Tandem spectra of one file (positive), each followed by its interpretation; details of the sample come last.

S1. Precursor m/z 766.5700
strong (>30%): 378.277 [C19H41NO4P+] 389.317 [C22H46O3P+] 406.299 625.587 707.541
medium (5-30%): 184.032 361.262 723.533 [C42H76O7P+] 748.604
weak (<5%): 379.164 392.289 583.535 708.181 721.461
Interpretation: Ion formula probably C44H81NO7P+. (p = 0.64). RT = 58.4 min

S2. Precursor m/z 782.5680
strong (>30%): 146.982 184.073 [C5H15NO4P+] 599.558
medium (5-30%): 577.518 [C37H69O4+] 598.553 722.544 723.555 [C42H78NO6P+•]
weak (<5%): 104.107 125.000 467.253 559.563
Interpretation: A weak lead: PC 36:4, C44H80NO8P, [M+H]+. This scan alone may not settle the call. (p = 0.67). RT = 58.5 min

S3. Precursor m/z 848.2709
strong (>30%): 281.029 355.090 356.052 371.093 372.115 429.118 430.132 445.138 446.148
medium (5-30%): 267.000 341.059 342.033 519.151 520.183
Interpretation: Likely siloxane background ion. This scan alone may not settle the call. (p = 0.93). RT = 58.5 min

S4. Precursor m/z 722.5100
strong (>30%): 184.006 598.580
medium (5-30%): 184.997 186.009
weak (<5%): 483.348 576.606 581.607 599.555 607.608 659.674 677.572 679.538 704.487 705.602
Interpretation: Composition C41H73NO7P+; not identified further. This scan alone may not settle the call. RT = 58.6 min

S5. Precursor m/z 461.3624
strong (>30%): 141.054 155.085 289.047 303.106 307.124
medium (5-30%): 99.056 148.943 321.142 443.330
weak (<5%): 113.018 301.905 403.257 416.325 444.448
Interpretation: Composition C29H49O4+; not identified further. This scan alone may not settle the call. Much of the strong signal is not assigned to this ion. RT = 58.7 min

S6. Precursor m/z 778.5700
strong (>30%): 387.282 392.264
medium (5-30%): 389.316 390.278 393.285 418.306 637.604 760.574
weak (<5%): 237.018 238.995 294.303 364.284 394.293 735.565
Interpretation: Ion formula probably C45H81NO7P+. This scan alone may not settle the call. RT = 58.7 min

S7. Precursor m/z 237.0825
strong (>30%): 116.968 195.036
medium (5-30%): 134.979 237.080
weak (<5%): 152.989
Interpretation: Probably not a sample metabolite as such: calcium adduct ion, CaC8H21O3S+. (p = 0.93). RT = 58.7 min

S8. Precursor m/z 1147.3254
strong (>30%): 1113.284
medium (5-30%): 281.033 340.977 355.131 [C22H20NaO3+] 356.125 [C20H20O6+•] 357.078 [C13H18NaO10+] 371.185 429.118 [C22H21O9+] 430.287 [C30H38O2+•] 431.091 503.149 504.158 1112.249
weak (<5%): 875.153
Interpretation: Ion formula probably C54H60NaO26+. (p = 0.54). RT = 58.8 min

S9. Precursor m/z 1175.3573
strong (>30%): 281.052 341.098 355.055 356.152 429.094 [C23H18NaO7+] 430.149 [C19H26O11+•] 503.128 [C35H19O4+] 1112.365
medium (5-30%): 341.999 371.156 [C14H27O11+] 445.243 [C22H37O9+] 446.198 504.115 1111.726
Interpretation: Ion formula probably C56H64NaO26+. (p = 0.52). RT = 58.9 min

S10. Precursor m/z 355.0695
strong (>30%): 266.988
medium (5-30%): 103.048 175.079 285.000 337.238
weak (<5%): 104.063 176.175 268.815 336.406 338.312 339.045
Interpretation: Likely siloxane background ion. This scan alone may not settle the call. (p = 0.93). RT = 59.1 min

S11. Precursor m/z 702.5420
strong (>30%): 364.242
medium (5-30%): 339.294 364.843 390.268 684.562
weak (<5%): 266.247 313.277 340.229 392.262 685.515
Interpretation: C39H77NO7P+; most likely C39H76NO7P as [M+H]+. No structure assigned. This scan alone may not settle the call. (p = 0.87). RT = 59.1 min

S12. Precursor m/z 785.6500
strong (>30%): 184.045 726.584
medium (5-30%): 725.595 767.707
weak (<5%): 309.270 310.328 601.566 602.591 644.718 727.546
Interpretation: Ion formula probably C45H90N2O6P+. RT = 59.2 min

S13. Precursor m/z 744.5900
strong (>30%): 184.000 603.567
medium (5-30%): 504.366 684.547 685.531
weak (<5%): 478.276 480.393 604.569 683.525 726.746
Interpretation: Ion formula probably C42H83NO7P+. This scan alone may not settle the call. RT = 59.2 min

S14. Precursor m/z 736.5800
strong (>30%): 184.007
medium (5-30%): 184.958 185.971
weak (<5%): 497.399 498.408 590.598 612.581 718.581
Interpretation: Ion formula probably C40H83NO8P+. This scan alone may not settle the call. RT = 59.2 min

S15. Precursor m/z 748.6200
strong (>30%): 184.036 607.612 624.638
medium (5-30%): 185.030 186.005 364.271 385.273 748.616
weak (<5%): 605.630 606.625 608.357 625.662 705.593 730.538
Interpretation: Ion formula probably C42H87NO7P+. This scan alone may not settle the call. RT = 59.3 min

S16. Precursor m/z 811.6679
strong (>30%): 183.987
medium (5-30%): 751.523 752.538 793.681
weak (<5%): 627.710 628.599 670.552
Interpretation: Ion formula probably C47H92N2O6P+. This ion alone may not settle the call. RT = 59.3 min

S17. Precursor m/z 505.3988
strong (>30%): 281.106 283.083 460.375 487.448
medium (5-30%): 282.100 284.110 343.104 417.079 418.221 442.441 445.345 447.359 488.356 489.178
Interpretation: Ion formula probably C30H53N2O4+. This scan alone may not settle the call. Much of the strong signal is not assigned to this ion. RT = 59.4 min

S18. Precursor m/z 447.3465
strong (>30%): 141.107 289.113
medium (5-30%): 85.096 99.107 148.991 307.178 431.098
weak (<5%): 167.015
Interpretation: Ion formula probably C28H47O4+. This scan alone may not settle the call. Much of the strong signal is not assigned to this ion. RT = 59.5 min

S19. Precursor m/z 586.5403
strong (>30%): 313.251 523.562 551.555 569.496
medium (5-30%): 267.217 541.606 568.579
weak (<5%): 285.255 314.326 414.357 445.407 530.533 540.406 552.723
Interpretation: Ion formula probably C35H72NO5+. This scan alone may not settle the call. Much of the strong signal is not assigned to this ion. RT = 59.6 min

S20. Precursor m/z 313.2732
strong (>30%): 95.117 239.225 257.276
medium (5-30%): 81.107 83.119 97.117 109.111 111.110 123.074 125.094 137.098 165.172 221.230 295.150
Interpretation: Composition C19H37O3+; not identified further. This scan alone may not settle the call. Much of the strong signal is not assigned to this ion. RT = 59.7 min

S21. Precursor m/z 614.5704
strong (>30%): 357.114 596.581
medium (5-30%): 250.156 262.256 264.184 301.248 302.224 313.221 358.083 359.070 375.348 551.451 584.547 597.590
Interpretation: Ion formula probably C37H76NO5+. This scan alone may not settle the call. Much of the strong signal is not assigned to this ion. RT = 59.7 min

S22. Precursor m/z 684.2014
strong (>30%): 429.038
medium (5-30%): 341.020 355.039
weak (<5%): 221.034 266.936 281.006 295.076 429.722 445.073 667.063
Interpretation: Likely siloxane background ion. This scan alone may not settle the call. (p = 0.93). RT = 59.8 min

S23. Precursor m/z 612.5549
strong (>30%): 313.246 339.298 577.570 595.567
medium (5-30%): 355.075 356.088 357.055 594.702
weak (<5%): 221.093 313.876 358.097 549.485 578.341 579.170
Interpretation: Composition C37H74NO5+; not identified further. This scan alone may not settle the call. Much of the strong signal is not assigned to this ion. RT = 59.9 min

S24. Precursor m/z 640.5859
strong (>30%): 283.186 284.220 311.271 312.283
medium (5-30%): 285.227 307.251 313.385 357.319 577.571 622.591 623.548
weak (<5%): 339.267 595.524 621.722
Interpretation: Ion formula probably C39H78NO5+. RT = 60.0 min

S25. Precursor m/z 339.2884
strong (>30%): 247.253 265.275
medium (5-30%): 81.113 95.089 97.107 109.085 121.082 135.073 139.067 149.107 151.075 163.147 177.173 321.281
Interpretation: Composition C21H39O3+; not identified further. This scan alone may not settle the call. RT = 60.1 min

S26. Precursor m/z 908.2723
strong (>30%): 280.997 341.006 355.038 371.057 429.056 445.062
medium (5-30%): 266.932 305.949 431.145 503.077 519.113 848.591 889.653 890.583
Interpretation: Likely siloxane background ion. This scan alone may not settle the call. (p = 0.93). RT = 60.1 min

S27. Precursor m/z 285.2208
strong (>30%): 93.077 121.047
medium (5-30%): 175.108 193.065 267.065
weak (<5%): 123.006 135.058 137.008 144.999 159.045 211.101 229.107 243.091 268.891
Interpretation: Composition C20H29O+; not identified further. This scan alone may not settle the call. Much of the strong signal is not assigned to this ion. RT = 60.2 min

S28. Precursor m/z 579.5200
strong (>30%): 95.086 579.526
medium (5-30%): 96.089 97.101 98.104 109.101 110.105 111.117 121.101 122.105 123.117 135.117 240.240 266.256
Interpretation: Small ions: 135.117 C10H15+, 123.117 C9H15+, 121.101 C9H13+, 111.117 C8H15+, 109.101 C8H13+, 97.101 C7H13+, 95.086 C7H11+. RT = 60.2 min

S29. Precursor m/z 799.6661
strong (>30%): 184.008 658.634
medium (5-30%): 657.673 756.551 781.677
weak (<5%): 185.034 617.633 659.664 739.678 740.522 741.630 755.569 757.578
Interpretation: Composition C46H92N2O6P+; not identified further. This scan alone may not settle the call. RT = 60.2 min

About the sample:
Species: Mus musculus
Acquired on: LTQ Orbitrap Velos
Time: 2 days
Material: lung
Method: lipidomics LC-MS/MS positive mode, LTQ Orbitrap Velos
Dataset: Mouse lung lipidome response to a wild type infectious clone of H7N9 Influenza virus and mutants
